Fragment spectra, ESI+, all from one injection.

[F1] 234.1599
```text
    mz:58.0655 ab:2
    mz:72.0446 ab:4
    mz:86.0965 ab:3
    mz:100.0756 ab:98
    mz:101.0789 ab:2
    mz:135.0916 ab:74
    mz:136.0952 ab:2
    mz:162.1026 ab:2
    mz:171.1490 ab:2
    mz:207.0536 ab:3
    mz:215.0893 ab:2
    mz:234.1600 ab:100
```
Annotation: C13H20N3O+; most likely C13H19N3O as [M+H]+. No structure assigned. (p = 0.70). Observed at 0.5 min.
Annotated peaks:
- m/z 100.0756 C5H10NO+
- m/z 135.0916 C8H11N2+
- m/z 234.1600 C13H20N3O+ (precursor)

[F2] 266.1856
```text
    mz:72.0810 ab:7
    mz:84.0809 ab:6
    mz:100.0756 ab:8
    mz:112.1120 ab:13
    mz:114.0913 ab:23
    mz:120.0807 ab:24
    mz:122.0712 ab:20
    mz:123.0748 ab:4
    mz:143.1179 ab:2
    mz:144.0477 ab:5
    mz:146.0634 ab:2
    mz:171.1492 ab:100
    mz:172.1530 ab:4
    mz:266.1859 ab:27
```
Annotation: By mass alone: 171.1492 C9H19N2O+, 122.0712 C6H8N3+, 120.0807 C8H10N+, 114.0913 C6H12NO+, 112.1120 C7H14N+, 100.0756 C5H10NO+, 84.0809 C5H10N+, 72.0810 C4H10N+. Candidate ion formulas, none certain: C14H24N3O2+ 0.27. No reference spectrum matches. Observed at 0.5 min.

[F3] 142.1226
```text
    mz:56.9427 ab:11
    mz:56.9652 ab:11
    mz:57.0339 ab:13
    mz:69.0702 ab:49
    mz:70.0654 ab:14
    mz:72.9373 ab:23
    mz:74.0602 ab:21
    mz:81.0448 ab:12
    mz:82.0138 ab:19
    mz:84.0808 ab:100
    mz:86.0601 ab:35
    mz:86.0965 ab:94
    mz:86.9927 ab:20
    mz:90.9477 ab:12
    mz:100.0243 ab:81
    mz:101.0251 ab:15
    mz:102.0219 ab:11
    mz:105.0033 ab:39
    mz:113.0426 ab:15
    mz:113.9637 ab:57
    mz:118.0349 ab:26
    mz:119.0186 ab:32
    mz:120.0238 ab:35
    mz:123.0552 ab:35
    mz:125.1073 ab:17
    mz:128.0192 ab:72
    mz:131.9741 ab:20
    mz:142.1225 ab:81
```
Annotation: Best ion formula, uncertain: C8H16NO+. Some main peaks are unassigned, so the spectrum may be mixed. Observed at 0.4 min.

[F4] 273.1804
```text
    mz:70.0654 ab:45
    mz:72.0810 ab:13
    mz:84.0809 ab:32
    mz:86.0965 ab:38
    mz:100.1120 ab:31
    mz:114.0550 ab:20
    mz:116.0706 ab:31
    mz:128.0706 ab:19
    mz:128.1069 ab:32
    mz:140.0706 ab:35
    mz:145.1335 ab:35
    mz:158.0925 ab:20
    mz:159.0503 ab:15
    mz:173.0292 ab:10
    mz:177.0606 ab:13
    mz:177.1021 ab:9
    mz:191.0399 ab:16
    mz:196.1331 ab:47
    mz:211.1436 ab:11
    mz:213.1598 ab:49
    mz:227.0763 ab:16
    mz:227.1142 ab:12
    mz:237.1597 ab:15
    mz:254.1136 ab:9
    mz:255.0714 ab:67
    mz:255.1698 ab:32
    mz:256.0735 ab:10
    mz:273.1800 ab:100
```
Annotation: C13H25N2O4+; most likely C13H24N2O4 as [M+H]+. No structure assigned. (p = 0.82). Observed at 0.4 min.
Annotated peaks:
- m/z 70.0654 C4H8N+
- m/z 72.0810 C4H10N+
- m/z 84.0809 C5H10N+
- m/z 86.0965 C5H12N+
- m/z 100.1120 C6H14N+
- m/z 114.0550 C5H8NO2+
- m/z 116.0706 C5H10NO2+
- m/z 128.0706 C6H10NO2+
- m/z 128.1069 C7H14NO+
- m/z 140.0706 C7H10NO2+
- m/z 145.1335 C7H17N2O+
- m/z 177.1021 C10H13N2O+
- m/z 196.1331 C11H18NO2+
- m/z 211.1436 C11H19N2O2+
- m/z 213.1598 C11H21N2O2+
- m/z 227.1142 C11H17NO4+•
- m/z 237.1597 C13H21N2O2+
- m/z 255.1698 C13H23N2O3+
- m/z 273.1800 C13H25N2O4+ (precursor)

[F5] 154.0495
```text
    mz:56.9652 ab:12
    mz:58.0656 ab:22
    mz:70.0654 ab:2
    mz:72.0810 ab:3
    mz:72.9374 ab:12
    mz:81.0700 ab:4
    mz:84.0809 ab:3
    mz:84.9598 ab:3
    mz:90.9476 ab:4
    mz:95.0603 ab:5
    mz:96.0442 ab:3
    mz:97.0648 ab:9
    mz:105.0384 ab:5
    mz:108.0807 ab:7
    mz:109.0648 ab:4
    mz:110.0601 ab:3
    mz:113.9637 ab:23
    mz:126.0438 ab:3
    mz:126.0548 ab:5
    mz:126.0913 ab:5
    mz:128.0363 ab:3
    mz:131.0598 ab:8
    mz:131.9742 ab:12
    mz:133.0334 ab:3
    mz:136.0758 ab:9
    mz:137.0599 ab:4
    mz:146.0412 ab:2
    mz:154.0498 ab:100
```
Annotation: Best ion formula, uncertain: C7H8NO3+. Observed at 0.6 min.

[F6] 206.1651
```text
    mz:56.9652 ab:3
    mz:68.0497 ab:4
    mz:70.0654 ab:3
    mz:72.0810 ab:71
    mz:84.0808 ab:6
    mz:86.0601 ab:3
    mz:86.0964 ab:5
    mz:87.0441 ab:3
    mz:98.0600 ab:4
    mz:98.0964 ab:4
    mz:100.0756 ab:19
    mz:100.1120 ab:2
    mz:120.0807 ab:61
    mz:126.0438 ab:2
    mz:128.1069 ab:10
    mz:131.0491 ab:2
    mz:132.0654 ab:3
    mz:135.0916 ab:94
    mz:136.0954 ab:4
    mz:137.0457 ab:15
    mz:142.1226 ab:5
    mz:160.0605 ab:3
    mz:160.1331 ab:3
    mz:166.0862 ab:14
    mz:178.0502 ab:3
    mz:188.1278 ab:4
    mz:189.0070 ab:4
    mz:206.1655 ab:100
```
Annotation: Best ion formula, uncertain: C12H20N3+. (p = 0.60). Observed at 0.5 min.
Ranked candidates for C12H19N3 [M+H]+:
- 14% 4-(4-ethylpiperazin-1-yl)aniline, CCN1CCN(c2ccc(N)cc2)CC1
- 86% other
Annotated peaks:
- m/z 68.0497 C4H6N+
- m/z 72.0810 C4H10N+
- m/z 84.0808 C5H10N+
- m/z 86.0964 C5H12N+
- m/z 120.0807 C8H10N+
- m/z 135.0916 C8H11N2+
- m/z 206.1655 C12H20N3+ (precursor)

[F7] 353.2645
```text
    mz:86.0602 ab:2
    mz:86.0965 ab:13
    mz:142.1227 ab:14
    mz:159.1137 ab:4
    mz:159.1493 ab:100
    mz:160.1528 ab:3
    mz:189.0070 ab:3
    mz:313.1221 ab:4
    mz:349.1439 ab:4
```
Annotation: By mass alone: 159.1493 C8H19N2O+, 142.1227 C8H16NO+, 86.0965 C5H12N+. Candidate ion formulas, none certain: C16H37N2O6+ 0.19. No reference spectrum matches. Observed at 0.4 min.

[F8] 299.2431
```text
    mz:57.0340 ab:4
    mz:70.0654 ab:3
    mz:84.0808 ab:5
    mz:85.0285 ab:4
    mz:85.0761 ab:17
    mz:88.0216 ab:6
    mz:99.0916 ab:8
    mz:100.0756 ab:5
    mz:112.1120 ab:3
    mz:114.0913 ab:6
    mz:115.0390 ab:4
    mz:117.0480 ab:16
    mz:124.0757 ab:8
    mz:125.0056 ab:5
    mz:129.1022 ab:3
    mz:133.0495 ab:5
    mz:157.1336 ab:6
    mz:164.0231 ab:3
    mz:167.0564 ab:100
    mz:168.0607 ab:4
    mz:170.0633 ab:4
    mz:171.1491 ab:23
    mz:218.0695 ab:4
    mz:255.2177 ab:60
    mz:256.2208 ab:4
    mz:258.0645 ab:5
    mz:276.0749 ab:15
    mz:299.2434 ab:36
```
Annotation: By mass alone: 171.1491 C9H19N2O+, 157.1336 C8H17N2O+, 124.0757 C7H10NO+, 114.0913 C6H12NO+, 99.0916 C5H11N2+, 85.0761 C4H9N2+. No confident formula. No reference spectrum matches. Observed at 0.4 min.

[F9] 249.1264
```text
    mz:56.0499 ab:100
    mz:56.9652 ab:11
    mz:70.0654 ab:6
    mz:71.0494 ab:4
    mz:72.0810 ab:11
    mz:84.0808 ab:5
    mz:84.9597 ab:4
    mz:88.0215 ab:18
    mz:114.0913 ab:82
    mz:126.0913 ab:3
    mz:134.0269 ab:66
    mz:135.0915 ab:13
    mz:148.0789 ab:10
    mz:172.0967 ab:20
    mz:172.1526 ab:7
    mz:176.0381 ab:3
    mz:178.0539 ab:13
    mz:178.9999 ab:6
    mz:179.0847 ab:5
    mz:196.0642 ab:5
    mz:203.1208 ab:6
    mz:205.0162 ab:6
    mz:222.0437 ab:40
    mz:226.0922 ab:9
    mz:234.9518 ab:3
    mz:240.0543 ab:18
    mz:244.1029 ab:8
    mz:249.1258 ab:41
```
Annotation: C10H21N2O3S+; most likely C10H20N2O3S as [M+H]+. No structure assigned. (p = 0.75). Observed at 0.5 min.
Annotated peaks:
- m/z 56.0499 C3H6N+
- m/z 70.0654 C4H8N+
- m/z 71.0494 C4H7O+
- m/z 72.0810 C4H10N+
- m/z 84.0808 C5H10N+
- m/z 88.0215 C3H6NS+
- m/z 114.0913 C6H12NO+
- m/z 134.0269 C4H8NO2S+
- m/z 135.0915 C8H11N2+
- m/z 148.0789 C6H14NOS+
- m/z 172.0967 C8H14NO3+
- m/z 178.0539 C6H12NO3S+
- m/z 179.0847 C6H15N2O2S+
- m/z 203.1208 C9H19N2OS+
- m/z 249.1258 C10H21N2O3S+ (precursor)

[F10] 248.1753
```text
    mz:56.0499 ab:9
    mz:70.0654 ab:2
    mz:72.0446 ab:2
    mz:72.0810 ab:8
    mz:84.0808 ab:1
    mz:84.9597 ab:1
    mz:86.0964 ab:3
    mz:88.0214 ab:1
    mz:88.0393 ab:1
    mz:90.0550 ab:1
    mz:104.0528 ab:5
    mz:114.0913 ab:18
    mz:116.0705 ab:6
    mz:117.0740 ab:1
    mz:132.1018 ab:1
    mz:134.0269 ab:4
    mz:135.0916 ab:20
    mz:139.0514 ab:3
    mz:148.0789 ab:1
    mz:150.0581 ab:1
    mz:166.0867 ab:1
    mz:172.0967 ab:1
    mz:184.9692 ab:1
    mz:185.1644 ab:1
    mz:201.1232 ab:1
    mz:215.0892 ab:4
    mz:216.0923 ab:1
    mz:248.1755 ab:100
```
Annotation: By mass alone: 135.0916 C8H11N2+, 114.0913 C6H12NO+, 86.0964 C5H12N+, 84.0808 C5H10N+, 72.0810 C4H10N+, 72.0446 C3H6NO+, 70.0654 C4H8N+, 56.0499 C3H6N+. Candidate ion formulas, none certain: C14H22N3O+ 0.45. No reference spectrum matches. Observed at 0.6 min.

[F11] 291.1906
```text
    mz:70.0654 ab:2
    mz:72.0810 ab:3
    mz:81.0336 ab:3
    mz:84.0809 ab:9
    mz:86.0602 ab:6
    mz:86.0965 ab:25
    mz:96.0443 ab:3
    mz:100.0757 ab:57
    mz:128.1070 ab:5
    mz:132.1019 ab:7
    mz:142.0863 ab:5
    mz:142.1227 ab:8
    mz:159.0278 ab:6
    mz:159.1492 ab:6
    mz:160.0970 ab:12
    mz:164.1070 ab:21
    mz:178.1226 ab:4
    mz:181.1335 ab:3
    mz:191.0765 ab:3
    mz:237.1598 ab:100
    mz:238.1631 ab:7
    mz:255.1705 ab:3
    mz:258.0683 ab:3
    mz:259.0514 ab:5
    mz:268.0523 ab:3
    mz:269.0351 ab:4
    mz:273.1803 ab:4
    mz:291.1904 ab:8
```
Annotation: C13H27N2O5+; most likely C13H26N2O5 as [M+H]+. No structure assigned. A better scan would help confirm this. (p = 0.86). Observed at 0.4 min.
Annotated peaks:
- m/z 84.0809 C5H10N+
- m/z 86.0602 C4H8NO+
- m/z 86.0965 C5H12N+
- m/z 100.0757 C5H10NO+
- m/z 128.1070 C7H14NO+
- m/z 132.1019 C6H14NO2+
- m/z 142.0863 C7H12NO2+
- m/z 142.1227 C8H16NO+
- m/z 159.0278 C6H7O5+
- m/z 159.1492 C8H19N2O+
- m/z 160.0970 C7H14NO3+
- m/z 164.1070 C10H14NO+
- m/z 237.1598 C13H21N2O2+
- m/z 291.1904 C13H27N2O5+ (precursor)

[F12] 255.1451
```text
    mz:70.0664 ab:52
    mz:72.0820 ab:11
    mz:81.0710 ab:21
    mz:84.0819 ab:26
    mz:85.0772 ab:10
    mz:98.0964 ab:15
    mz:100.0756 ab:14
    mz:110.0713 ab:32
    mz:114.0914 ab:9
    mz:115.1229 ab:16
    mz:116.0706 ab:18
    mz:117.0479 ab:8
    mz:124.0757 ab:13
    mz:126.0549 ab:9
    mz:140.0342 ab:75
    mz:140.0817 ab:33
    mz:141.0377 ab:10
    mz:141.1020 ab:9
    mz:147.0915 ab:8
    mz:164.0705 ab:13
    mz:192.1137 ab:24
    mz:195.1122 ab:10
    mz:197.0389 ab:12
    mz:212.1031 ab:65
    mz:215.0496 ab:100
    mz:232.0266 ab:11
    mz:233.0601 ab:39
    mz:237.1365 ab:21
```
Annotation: Best ion formula, uncertain: C11H19N4O3+. (p = 0.60). Observed at 0.4 min.
Ranked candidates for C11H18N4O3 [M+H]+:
- 43% Argpyrimidine, Cc1nc(NCCCC(N)C(=O)O)nc(C)c1O
- 4% NC(=O)CN1CCC(NC(=O)C2CCCN2)C1=O
- 53% other
Annotated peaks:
- m/z 98.0964 C6H12N+
- m/z 100.0756 C5H10NO+
- m/z 110.0713 C5H8N3+
- m/z 114.0914 C6H12NO+
- m/z 115.1229 C6H15N2+
- m/z 116.0706 C5H10NO2+
- m/z 124.0757 C7H10NO+
- m/z 126.0549 C6H8NO2+
- m/z 140.0342 C6H6NO3+
- m/z 140.0817 C6H10N3O+
- m/z 141.1020 C7H13N2O+
- m/z 147.0915 C9H11N2+
- m/z 164.0705 C9H10NO2+
- m/z 192.1137 C10H14N3O+
- m/z 195.1122 C10H15N2O2+
- m/z 212.1031 C9H14N3O3+

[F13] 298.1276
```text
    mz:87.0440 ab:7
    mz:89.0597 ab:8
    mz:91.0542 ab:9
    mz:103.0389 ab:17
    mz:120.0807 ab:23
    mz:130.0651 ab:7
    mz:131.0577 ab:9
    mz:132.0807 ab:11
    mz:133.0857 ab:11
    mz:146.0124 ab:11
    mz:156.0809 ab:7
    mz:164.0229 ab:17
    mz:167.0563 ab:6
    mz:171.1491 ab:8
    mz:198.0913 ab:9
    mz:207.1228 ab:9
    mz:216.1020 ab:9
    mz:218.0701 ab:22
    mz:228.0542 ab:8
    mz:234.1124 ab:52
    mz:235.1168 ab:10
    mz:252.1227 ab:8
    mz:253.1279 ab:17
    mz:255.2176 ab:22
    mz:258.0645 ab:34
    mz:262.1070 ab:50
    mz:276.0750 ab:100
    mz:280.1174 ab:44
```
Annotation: C14H20NO6+; most likely C14H19NO6 as [M+H]+. No structure assigned. Observed at 0.5 min.

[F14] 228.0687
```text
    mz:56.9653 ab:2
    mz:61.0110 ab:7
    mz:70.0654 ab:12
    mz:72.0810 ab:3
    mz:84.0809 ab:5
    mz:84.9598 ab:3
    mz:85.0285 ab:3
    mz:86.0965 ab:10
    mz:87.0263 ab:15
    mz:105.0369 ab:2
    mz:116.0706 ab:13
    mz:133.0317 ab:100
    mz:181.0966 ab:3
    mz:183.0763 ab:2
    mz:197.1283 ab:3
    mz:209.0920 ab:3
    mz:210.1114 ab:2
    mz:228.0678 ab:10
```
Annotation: Best ion formula, uncertain: C10H14NO3S+. (p = 0.70). Observed at 0.6 min.
Ranked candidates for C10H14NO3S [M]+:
- 17% CSCCC(C(=O)O)[n+]1cccc(O)c1 (in silico)
- 83% other
Annotated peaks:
- m/z 61.0110 C2H5S+
- m/z 70.0654 C4H8N+
- m/z 84.0809 C5H10N+
- m/z 87.0263 C4H7S+
- m/z 116.0706 C5H10NO2+
- m/z 133.0317 C5H9O2S+
- m/z 228.0678 C10H14NO3S+ (precursor)

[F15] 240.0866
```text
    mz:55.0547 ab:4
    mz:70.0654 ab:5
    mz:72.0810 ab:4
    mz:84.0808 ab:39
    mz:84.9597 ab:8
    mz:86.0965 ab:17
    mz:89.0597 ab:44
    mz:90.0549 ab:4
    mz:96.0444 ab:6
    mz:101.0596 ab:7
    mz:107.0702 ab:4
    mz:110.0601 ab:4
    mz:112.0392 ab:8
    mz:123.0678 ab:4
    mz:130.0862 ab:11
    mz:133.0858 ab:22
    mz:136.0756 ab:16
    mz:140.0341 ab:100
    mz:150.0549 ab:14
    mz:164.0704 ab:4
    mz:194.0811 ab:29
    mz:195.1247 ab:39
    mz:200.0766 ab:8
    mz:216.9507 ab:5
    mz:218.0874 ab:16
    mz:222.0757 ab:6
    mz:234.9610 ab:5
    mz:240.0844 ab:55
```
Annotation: Precursor loses CH2O2 to 194.0811. By mass alone: 140.0341 C6H6NO3+, 136.0756 C8H10NO+, 130.0862 C6H12NO2+, 112.0392 C5H6NO2+, 101.0596 C5H9O2+, 96.0444 C5H6NO+, 89.0597 C4H9O2+, 86.0965 C5H12N+, 84.0808 C5H10N+. No confident formula. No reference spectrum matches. Observed at 0.4 min.

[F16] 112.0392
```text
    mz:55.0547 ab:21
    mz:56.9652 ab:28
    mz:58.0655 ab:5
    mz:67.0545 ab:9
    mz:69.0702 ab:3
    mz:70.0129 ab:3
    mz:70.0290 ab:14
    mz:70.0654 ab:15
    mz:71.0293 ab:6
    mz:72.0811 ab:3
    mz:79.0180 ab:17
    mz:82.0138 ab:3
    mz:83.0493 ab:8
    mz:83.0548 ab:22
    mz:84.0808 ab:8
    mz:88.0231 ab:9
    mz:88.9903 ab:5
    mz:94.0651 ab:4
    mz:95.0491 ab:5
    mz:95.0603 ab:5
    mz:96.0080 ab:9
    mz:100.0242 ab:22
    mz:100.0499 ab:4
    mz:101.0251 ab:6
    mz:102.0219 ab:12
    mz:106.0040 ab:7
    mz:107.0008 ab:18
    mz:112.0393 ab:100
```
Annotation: C5H6NO2+; most likely C5H5NO2 as [M+H]+. No structure assigned. Observed at 0.4 min.

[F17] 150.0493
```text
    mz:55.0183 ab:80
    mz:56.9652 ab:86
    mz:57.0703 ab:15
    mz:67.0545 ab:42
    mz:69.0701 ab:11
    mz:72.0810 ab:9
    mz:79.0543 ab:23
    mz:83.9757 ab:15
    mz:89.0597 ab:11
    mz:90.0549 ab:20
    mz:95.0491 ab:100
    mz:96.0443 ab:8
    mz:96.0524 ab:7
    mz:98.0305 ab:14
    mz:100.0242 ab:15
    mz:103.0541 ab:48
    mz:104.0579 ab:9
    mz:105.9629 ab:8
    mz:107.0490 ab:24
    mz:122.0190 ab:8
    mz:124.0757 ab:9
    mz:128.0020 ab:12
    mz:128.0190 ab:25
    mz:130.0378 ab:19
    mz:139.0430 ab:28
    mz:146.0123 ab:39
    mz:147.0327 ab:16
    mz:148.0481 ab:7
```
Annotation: By mass alone: 103.0541 C8H7+, 79.0543 C6H7+. No confident formula. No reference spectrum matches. Observed at 0.5 min.

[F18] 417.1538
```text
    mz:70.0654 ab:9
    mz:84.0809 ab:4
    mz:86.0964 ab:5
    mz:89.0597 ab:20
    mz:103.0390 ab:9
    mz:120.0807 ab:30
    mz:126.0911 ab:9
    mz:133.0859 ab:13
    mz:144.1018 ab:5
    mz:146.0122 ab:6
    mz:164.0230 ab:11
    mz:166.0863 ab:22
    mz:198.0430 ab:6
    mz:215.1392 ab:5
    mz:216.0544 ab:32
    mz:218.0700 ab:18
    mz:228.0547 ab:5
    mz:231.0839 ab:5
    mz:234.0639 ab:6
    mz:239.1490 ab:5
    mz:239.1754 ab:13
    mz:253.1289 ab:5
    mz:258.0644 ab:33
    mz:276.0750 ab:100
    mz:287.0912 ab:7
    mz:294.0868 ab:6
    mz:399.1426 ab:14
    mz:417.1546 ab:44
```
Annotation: Precursor loses H2O to 399.1426. By mass alone: 126.0911 C7H12NO+, 120.0807 C8H10N+, 103.0390 C4H7O3+, 89.0597 C4H9O2+, 86.0964 C5H12N+, 70.0654 C4H8N+. No confident formula. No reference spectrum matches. Observed at 0.6 min.

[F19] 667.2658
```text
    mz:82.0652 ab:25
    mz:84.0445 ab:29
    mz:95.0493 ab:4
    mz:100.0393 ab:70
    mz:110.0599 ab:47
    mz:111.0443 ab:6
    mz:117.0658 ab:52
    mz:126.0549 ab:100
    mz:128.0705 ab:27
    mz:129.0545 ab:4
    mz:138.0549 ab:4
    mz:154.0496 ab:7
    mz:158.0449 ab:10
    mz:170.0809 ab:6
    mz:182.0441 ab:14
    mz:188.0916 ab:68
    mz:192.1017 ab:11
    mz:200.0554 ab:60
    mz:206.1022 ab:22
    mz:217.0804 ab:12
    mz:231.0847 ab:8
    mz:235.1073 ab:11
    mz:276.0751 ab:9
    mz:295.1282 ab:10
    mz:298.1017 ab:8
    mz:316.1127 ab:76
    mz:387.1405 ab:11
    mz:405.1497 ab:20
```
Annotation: By mass alone: 170.0809 C8H12NO3+, 158.0449 C6H8NO4+, 154.0496 C7H8NO3+, 128.0705 C6H10NO2+, 126.0549 C6H8NO2+, 117.0658 C4H9N2O2+, 111.0443 C6H7O2+, 110.0599 C6H8NO+, 100.0393 C4H6NO2+, 84.0445 C4H6NO+, 82.0652 C5H8N+. Candidate ion formulas, none certain: C26H43N4O16+ 0.34. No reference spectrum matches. Observed at 0.5 min.

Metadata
Species: Homo sapiens
Mass spectrometer: Q Exactive
Study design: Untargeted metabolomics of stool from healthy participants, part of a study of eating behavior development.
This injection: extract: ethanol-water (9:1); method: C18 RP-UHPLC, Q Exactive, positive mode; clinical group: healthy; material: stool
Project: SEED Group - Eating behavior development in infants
Tags: Metabolomics
